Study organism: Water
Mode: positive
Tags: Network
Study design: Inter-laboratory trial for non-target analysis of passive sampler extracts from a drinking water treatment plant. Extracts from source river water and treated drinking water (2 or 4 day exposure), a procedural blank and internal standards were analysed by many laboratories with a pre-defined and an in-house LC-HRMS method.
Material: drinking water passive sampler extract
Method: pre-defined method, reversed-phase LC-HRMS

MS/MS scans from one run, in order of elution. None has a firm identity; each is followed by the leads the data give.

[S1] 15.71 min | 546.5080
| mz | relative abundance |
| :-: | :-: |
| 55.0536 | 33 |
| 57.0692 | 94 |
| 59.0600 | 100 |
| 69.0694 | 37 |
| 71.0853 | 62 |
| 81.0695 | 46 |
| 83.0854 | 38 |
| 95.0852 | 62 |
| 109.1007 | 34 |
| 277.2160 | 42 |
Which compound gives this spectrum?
By mass alone: 95.0852 C7H11+, 83.0854 C6H11+, 81.0695 C6H9+, 71.0853 C5H11+, 59.0600 C2H7N2+. Formula: undetermined. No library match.

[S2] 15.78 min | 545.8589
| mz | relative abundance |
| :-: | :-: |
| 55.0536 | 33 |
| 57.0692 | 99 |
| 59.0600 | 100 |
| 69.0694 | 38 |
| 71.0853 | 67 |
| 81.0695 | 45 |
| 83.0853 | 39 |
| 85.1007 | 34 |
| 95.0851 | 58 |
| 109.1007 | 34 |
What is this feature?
By mass alone: 83.0853 C6H11+, 81.0695 C6H9+, 71.0853 C5H11+, 59.0600 C2H7N2+. Formula: undetermined. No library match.

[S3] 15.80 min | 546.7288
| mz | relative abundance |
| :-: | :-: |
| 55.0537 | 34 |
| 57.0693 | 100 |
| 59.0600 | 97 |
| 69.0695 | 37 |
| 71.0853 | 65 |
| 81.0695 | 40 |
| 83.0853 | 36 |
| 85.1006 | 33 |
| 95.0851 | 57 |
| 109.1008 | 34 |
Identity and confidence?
By mass alone: 109.1008 C8H13+, 95.0851 C7H11+, 83.0853 C6H11+, 81.0695 C6H9+, 71.0853 C5H11+, 69.0695 C5H9+, 59.0600 C2H7N2+. Formula: undetermined. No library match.

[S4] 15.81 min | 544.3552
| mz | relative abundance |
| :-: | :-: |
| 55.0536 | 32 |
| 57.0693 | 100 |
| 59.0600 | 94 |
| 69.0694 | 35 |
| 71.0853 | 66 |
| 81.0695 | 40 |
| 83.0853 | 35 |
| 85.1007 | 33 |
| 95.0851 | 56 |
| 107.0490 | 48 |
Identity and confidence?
By mass alone: 107.0490 C7H7O+, 83.0853 C6H11+, 81.0695 C6H9+, 71.0853 C5H11+, 59.0600 C2H7N2+. Formula: undetermined. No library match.

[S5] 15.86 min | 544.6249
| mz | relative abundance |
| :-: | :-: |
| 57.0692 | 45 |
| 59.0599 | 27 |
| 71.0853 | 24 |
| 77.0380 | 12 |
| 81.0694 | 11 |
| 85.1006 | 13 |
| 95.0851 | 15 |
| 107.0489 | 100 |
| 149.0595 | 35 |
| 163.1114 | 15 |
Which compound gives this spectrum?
By mass alone: 163.1114 C11H15O+, 107.0489 C7H7O+, 71.0853 C5H11+. Formula: undetermined. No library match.

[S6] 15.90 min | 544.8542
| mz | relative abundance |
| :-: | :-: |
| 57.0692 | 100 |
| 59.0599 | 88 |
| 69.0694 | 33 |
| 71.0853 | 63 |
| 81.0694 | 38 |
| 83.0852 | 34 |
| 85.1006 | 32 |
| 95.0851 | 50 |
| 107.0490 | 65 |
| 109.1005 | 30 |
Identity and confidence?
By mass alone: 107.0490 C7H7O+, 83.0852 C6H11+, 71.0853 C5H11+. Formula: undetermined. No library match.

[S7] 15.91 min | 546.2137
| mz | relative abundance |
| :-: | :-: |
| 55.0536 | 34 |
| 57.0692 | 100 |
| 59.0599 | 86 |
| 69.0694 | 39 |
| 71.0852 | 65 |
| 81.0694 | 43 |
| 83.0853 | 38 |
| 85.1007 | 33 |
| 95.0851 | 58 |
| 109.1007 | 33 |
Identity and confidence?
By mass alone: 83.0853 C6H11+, 71.0852 C5H11+, 59.0599 C2H7N2+. Formula: undetermined. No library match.

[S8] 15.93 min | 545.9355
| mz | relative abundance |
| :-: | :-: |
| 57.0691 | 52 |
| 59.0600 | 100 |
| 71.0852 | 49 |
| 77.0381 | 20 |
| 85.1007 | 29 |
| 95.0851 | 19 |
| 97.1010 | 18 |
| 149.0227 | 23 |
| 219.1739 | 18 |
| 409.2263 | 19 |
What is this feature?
By mass alone: 97.1010 C7H13+, 71.0852 C5H11+, 59.0600 C2H7N2+. Formula: undetermined. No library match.
